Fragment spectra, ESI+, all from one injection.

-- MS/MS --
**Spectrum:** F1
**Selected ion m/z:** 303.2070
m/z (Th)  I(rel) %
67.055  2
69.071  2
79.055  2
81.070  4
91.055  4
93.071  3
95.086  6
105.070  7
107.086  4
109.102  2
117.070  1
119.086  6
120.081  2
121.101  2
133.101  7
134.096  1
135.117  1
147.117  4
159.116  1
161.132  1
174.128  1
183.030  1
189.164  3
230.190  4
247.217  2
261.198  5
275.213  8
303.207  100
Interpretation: Best ion formula, uncertain: C18H27N2O2+. CE 27.5.
Assigned peaks: 67.055 = C5H7+; 69.071 = C5H9+; 79.055 = C6H7+; 81.070 = C6H9+; 91.055 = C7H7+; 93.071 = C7H9+; 95.086 = C7H11+; 105.070 = C8H9+; 107.086 = C8H11+; 109.102 = C8H13+; 117.070 = C9H9+; 119.086 = C9H11+; 120.081 = C8H10N+; 121.101 = C9H13+; 133.101 = C10H13+; 134.096 = C9H12N+; 135.117 = C10H15+; 147.117 = C11H15+; 159.116 = C12H15+; 161.132 = C12H17+; 174.128 = C12H16N+; 189.164 = C14H21+; 230.190 = C16H24N+; 247.217 = C16H27N2+; 261.198 = C16H25N2O+; 275.213 = C17H27N2O+; 303.207 = C18H27N2O2+ precursor

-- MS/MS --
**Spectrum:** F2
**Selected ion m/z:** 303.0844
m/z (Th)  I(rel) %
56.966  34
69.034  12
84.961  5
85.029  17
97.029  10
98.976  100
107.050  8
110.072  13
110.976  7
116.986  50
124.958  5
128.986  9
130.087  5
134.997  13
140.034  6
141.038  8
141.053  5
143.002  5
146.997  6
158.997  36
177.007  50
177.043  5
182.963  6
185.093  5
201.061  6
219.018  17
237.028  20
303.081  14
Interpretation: By mass alone: 110.072 C5H8N3+, 107.050 C7H7O+, 97.029 C5H5O2+. CE 27.5.

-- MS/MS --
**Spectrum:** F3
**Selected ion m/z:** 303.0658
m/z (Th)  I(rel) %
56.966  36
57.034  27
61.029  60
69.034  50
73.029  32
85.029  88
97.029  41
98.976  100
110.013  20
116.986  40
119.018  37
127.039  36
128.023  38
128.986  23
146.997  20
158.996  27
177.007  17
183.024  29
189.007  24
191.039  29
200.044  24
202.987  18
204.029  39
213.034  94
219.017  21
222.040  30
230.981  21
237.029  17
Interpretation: By mass alone: 127.039 C6H7O3+, 97.029 C5H5O2+. CE 27.5.

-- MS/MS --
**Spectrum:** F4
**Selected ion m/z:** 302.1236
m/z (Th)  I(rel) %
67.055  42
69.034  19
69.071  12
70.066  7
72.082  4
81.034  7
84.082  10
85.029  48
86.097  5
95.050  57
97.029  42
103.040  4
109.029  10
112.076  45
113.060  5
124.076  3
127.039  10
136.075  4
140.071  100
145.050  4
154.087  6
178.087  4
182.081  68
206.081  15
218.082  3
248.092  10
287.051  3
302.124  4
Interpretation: C13H20NO7+; most likely C13H19NO7 as [M+H]+. No structure assigned. CE 27.5.
Candidates for C13H19NO7 [M+H]+, with the chance of each: CCC1=C(C)C(=O)N(C2OC(CO)C(O)C(O)C2O)C1=O: 39%; something else: 61%
Assigned peaks: 67.055 = C5H7+; 69.034 = C4H5O+; 69.071 = C5H9+; 70.066 = C4H8N+; 81.034 = C5H5O+; 84.082 = C5H10N+; 85.029 = C4H5O2+; 86.097 = C5H12N+; 95.050 = C6H7O+; 97.029 = C5H5O2+; 103.040 = C4H7O3+; 109.029 = C6H5O2+; 112.076 = C6H10NO+; 113.060 = C6H9O2+; 127.039 = C6H7O3+; 140.071 = C7H10NO2+; 154.087 = C8H12NO2+; 182.081 = C9H12NO3+; 206.081 = C11H12NO3+; 248.092 = C13H14NO4+; 302.124 = C13H20NO7+ precursor

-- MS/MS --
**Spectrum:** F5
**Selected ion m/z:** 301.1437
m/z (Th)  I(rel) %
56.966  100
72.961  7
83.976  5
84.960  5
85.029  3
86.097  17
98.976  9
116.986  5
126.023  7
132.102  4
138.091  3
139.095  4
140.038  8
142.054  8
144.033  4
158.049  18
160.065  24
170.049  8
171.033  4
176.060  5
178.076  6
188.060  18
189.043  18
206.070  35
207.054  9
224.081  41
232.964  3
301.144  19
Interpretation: Likely calcium adduct ion: CaC12H25N2O4+. CE 27.5.

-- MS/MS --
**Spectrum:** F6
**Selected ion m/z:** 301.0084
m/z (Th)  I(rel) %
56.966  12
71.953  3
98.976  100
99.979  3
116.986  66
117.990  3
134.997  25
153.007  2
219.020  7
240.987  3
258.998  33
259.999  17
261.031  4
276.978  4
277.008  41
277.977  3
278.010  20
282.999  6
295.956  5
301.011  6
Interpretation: Likely calcium adduct ion: CaC13H11NO3S+. CE 27.5.

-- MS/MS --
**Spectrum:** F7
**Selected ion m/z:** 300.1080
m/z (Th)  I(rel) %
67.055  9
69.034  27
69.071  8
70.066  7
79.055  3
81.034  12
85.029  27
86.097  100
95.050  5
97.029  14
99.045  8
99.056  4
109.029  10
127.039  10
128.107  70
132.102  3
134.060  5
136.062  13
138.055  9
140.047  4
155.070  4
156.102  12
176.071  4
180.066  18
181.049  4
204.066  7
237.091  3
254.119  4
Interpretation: C13H18NO7+; most likely C13H17NO7 as [M+H]+. No structure assigned. CE 27.5.
Assigned peaks: 67.055 = C5H7+; 69.034 = C4H5O+; 69.071 = C5H9+; 70.066 = C4H8N+; 81.034 = C5H5O+; 85.029 = C4H5O2+; 86.097 = C5H12N+; 95.050 = C6H7O+; 97.029 = C5H5O2+; 99.045 = C5H7O2+; 109.029 = C6H5O2+; 127.039 = C6H7O3+; 128.107 = C7H14NO+; 134.060 = C8H8NO+; 138.055 = C7H8NO2+; 155.070 = C8H11O3+; 156.102 = C8H14NO2+; 180.066 = C9H10NO3+; 181.049 = C9H9O4+; 204.066 = C11H10NO3+

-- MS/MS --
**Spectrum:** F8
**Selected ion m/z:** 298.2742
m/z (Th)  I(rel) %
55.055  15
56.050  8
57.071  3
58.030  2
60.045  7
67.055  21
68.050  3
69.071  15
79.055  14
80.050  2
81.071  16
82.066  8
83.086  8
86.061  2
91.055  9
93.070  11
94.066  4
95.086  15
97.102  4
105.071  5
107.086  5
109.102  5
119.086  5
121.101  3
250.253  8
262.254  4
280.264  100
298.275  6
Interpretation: Tentatively the lipid SPB 18:2;O2 (C18H35NO2, [M+H]+). CE 27.5.
Assigned peaks: 55.055 = C4H7+; 56.050 = C3H6N+; 60.045 = C2H6NO+; 67.055 = C5H7+; 69.071 = C5H9+; 79.055 = C6H7+; 81.071 = C6H9+; 82.066 = C5H8N+; 83.086 = C6H11+; 91.055 = C7H7+; 93.070 = C7H9+; 94.066 = C6H8N+; 95.086 = C7H11+; 105.071 = C8H9+; 107.086 = C8H11+; 109.102 = C8H13+; 119.086 = C9H11+; 250.253 = C17H32N+; 280.264 = C18H34NO+; 298.275 = C18H36NO2+ precursor

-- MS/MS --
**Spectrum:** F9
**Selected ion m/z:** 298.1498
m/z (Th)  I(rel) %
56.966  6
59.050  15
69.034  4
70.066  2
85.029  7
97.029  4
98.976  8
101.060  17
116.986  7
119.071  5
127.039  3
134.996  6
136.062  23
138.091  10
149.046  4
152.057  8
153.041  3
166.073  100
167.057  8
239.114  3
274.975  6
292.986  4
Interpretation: By mass alone: 167.057 C6H7N4O2+, 166.073 C6H8N5O+, 136.062 C5H6N5+, 101.060 C5H9O2+. CE 27.5.

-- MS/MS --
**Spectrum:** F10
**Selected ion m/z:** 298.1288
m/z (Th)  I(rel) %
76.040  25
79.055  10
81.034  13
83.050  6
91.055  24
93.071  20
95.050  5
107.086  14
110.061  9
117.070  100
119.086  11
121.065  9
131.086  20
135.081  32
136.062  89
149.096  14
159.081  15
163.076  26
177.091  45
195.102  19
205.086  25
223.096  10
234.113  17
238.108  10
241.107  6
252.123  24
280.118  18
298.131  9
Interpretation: C14H20NO6+; most likely C14H19NO6 as [M+H]+. No structure assigned. Likely class: Carboxylic acids and derivatives. CE 27.5.
Assigned peaks: 76.040 = C2H6NO2+; 79.055 = C6H7+; 81.034 = C5H5O+; 83.050 = C5H7O+; 91.055 = C7H7+; 93.071 = C7H9+; 95.050 = C6H7O+; 107.086 = C8H11+; 110.061 = C6H8NO+; 117.070 = C9H9+; 119.086 = C9H11+; 121.065 = C8H9O+; 131.086 = C10H11+; 135.081 = C9H11O+; 149.096 = C10H13O+; 159.081 = C11H11O+; 163.076 = C10H11O2+; 177.091 = C11H13O2+; 195.102 = C11H15O3+; 205.086 = C12H13O3+; 223.096 = C12H15O4+; 234.113 = C13H16NO3+; 238.108 = C12H16NO4+; 252.123 = C13H18NO4+; 280.118 = C14H18NO5+; 298.131 = C14H20NO6+ precursor

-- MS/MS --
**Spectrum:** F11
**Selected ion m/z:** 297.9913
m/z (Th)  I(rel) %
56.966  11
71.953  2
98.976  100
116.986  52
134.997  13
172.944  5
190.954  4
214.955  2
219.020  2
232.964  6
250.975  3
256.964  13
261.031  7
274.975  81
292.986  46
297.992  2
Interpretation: Likely inorganic or metal-containing ion. CE 27.5.

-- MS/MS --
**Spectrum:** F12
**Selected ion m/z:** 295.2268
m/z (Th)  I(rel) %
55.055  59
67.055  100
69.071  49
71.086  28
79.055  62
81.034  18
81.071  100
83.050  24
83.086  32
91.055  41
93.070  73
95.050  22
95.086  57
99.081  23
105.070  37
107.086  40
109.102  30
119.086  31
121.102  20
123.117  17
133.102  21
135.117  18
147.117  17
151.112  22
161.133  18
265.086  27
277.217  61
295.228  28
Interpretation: C18H31O3+; most likely C18H30O3 as [M+H]+. No structure assigned. CE 27.5.
Assigned peaks: 55.055 = C4H7+; 67.055 = C5H7+; 69.071 = C5H9+; 71.086 = C5H11+; 79.055 = C6H7+; 81.034 = C5H5O+; 81.071 = C6H9+; 83.050 = C5H7O+; 83.086 = C6H11+; 91.055 = C7H7+; 93.070 = C7H9+; 95.050 = C6H7O+; 95.086 = C7H11+; 99.081 = C6H11O+; 105.070 = C8H9+; 107.086 = C8H11+; 109.102 = C8H13+; 119.086 = C9H11+; 121.102 = C9H13+; 123.117 = C9H15+; 133.102 = C10H13+; 135.117 = C10H15+; 147.117 = C11H15+; 151.112 = C10H15O+; 161.133 = C12H17+; 277.217 = C18H29O2+; 295.228 = C18H31O3+ precursor

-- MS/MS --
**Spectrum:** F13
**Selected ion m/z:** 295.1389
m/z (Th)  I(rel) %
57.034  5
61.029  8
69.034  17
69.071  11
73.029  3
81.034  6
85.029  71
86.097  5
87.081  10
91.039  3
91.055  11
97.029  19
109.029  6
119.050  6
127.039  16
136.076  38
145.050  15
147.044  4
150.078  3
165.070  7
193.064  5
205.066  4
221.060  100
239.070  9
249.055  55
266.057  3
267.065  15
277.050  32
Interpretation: C12H23O8+; most likely C12H22O8 as [M+H]+. No structure assigned. CE 27.5.

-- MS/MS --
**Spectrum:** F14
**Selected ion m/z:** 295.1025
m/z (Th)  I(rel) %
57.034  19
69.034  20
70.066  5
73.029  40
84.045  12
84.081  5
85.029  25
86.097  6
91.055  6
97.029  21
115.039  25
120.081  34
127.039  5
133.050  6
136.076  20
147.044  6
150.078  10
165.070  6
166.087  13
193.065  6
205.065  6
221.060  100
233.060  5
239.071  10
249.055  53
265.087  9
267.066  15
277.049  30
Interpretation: Neutral losses: C6H12O6 to 115.039. By mass alone: 166.087 C9H12NO2+, 150.078 C6H8N5+, 136.076 C8H10NO+, 133.050 C5H9O4+, 127.039 C6H7O3+, 115.039 C5H7O3+, 97.029 C5H5O2+, 91.055 C7H7+, 86.097 C5H12N+, 85.029 C4H5O2+, 84.081 C5H10N+, 84.045 C4H6NO+. CE 27.5.

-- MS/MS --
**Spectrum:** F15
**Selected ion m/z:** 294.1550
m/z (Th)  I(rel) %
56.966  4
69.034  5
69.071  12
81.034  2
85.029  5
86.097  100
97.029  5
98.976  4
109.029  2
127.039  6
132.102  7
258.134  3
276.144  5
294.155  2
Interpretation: [M+H]+ of C12H23NO7; a weak lead is CC(C)CC(N)C(=O)OCC(O)C(O)C(O)C(O)C=O or something close to it. CE 27.5.
Candidates for C12H23NO7 [M+H]+, with the chance of each: CC(C)CC(N)C(=O)OCC(O)C(O)C(O)C(O)C=O: 53%; CC(C)CC(N)C(=O)OCC1OC(O)C(O)C(O)C1O: 5%; CC(C)CC(N)C(=O)OC1C(O)OC(CO)C(O)C1O: 4%; CCC(C)C(N)C(=O)OCC(O)C(O)C(O)C(O)C=O: 3%; CC(C)CC(N)C(=O)OC(C=O)C(O)C(O)C(O)CO: 3%; something else: 32%
Assigned peaks: 69.034 = C4H5O+; 69.071 = C5H9+; 85.029 = C4H5O2+; 86.097 = C5H12N+; 97.029 = C5H5O2+; 127.039 = C6H7O3+; 132.102 = C6H14NO2+; 276.144 = C12H22NO6+; 294.155 = C12H24NO7+ precursor

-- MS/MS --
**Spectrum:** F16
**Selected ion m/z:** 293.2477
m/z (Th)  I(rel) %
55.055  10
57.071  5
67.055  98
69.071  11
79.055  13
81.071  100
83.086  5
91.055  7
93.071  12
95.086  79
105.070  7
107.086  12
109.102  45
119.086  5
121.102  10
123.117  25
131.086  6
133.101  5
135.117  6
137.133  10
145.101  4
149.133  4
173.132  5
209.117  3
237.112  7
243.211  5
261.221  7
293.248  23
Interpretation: Tentatively the lipid FA 18:3 methyl ester (C19H32O2, [M+H]+). CE 27.5.
Assigned peaks: 55.055 = C4H7+; 57.071 = C4H9+; 67.055 = C5H7+; 69.071 = C5H9+; 79.055 = C6H7+; 81.071 = C6H9+; 83.086 = C6H11+; 91.055 = C7H7+; 93.071 = C7H9+; 95.086 = C7H11+; 105.070 = C8H9+; 107.086 = C8H11+; 109.102 = C8H13+; 119.086 = C9H11+; 121.102 = C9H13+; 123.117 = C9H15+; 131.086 = C10H11+; 133.101 = C10H13+; 135.117 = C10H15+; 137.133 = C10H17+; 145.101 = C11H13+; 243.211 = C18H27+; 261.221 = C18H29O+; 293.248 = C19H33O2+ precursor

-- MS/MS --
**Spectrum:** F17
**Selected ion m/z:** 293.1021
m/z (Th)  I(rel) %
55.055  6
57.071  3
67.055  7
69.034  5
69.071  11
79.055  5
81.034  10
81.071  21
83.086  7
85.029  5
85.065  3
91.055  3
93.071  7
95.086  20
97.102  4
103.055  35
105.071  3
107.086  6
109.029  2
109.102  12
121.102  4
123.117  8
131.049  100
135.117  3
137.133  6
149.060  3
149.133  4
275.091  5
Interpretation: Best ion formula, uncertain: C15H17O6+. The call may need more than this one scan. CE 27.5.
Assigned peaks: 55.055 = C4H7+; 67.055 = C5H7+; 69.034 = C4H5O+; 69.071 = C5H9+; 79.055 = C6H7+; 81.034 = C5H5O+; 81.071 = C6H9+; 83.086 = C6H11+; 85.029 = C4H5O2+; 93.071 = C7H9+; 95.086 = C7H11+; 103.055 = C8H7+; 107.086 = C8H11+; 109.102 = C8H13+; 131.049 = C9H7O+; 275.091 = C15H15O5+

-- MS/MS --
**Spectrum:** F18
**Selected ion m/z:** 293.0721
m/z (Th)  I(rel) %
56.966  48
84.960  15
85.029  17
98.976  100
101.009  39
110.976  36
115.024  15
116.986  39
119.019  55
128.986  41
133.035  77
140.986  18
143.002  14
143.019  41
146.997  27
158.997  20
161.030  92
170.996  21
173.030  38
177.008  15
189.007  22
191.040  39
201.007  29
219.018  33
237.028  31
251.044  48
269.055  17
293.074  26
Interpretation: Neutral losses: C5H8O4 to 161.030. By mass alone: 85.029 C4H5O2+. CE 27.5.

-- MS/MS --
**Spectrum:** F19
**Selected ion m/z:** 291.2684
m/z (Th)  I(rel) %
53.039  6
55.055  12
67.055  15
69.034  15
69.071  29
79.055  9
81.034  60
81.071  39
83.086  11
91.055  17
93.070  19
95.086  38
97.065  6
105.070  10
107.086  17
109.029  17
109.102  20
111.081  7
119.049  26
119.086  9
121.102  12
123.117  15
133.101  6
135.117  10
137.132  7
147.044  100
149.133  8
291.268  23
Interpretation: C20H35O+; most likely C20H34O as [M+H]+. No structure assigned. CE 27.5.
Assigned peaks: 53.039 = C4H5+; 55.055 = C4H7+; 67.055 = C5H7+; 69.034 = C4H5O+; 69.071 = C5H9+; 79.055 = C6H7+; 81.034 = C5H5O+; 81.071 = C6H9+; 83.086 = C6H11+; 91.055 = C7H7+; 93.070 = C7H9+; 95.086 = C7H11+; 97.065 = C6H9O+; 105.070 = C8H9+; 107.086 = C8H11+; 109.102 = C8H13+; 111.081 = C7H11O+; 119.086 = C9H11+; 121.102 = C9H13+; 123.117 = C9H15+; 133.101 = C10H13+; 135.117 = C10H15+; 137.132 = C10H17+; 149.133 = C11H17+; 291.268 = C20H35O+ precursor

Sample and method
Study organism: Perilla frutescens
Mass spectrometer: Q Exactive
Title: Reference metabolome of Perilla frutescens, several tissues, redundant spectra removed
